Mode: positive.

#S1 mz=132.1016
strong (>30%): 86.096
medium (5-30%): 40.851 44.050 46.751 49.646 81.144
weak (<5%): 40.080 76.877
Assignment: Ion C6H14NO2+, likely [M+H]+ of C6H13NO2; structure open. Likely class: Carboxylic acids and derivatives. Confidence 0.80. Elutes at 497 s. Energy setting: 50.
Possible structures for C6H13NO2 [M+H]+ (probability): 0.26 Isoleucine, CCC(C)C(N)C(=O)O | 0.04 Leucine, CC(C)CC(N)C(=O)O | 0.70 something else
Assigned peaks: 86.096 C5H12N+ | 44.050 C2H6N+

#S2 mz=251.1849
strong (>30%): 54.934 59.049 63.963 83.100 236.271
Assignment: Ion formula probably C12H27O5+. A better scan would help confirm this. Some main peaks are unassigned, so the spectrum may be mixed. Elutes at 499 s. Energy setting: 50.

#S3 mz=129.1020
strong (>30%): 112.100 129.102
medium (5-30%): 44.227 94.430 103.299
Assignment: Ion formula C6H13N2O+; adduct and structure open. A better scan would help confirm this. Elutes at 499 s. Energy setting: 50.

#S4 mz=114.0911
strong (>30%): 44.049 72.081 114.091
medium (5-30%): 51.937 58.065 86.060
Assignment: Ion C6H12NO+, likely [M+H]+ of C6H11NO; structure open. Confidence 0.89. Elutes at 499 s. Energy setting: 50.
Assigned peaks: 114.091 C6H12NO+ (precursor) | 86.060 C4H8NO+ | 72.081 C4H10N+ | 58.065 C3H8N+ | 44.049 C2H6N+

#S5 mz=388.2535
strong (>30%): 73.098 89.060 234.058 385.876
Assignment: Ion formula probably C16H38NO9+. Some main peaks are unassigned, so the spectrum may be mixed. Elutes at 499 s. Energy setting: 50.

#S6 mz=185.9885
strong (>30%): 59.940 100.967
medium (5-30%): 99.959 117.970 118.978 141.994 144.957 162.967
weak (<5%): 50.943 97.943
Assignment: Reads as inorganic or metal-containing ion. Confidence 0.80. The spectrum may be mixed. Elutes at 499 s. Energy setting: 50.

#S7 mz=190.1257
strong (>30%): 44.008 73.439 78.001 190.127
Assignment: Ion formula C9H20NOS+; adduct and structure open. A better scan would help confirm this. Elutes at 500 s. Energy setting: 50.

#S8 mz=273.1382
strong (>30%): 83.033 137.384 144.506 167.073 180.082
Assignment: Ion formula C19H17N2+; adduct and structure open. A better scan would help confirm this. Some main peaks are unassigned, so the spectrum may be mixed. Elutes at 500 s. Energy setting: 50.

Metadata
Acquired on: Thermo Orbitrap Exploris 240
Run type: blank
Data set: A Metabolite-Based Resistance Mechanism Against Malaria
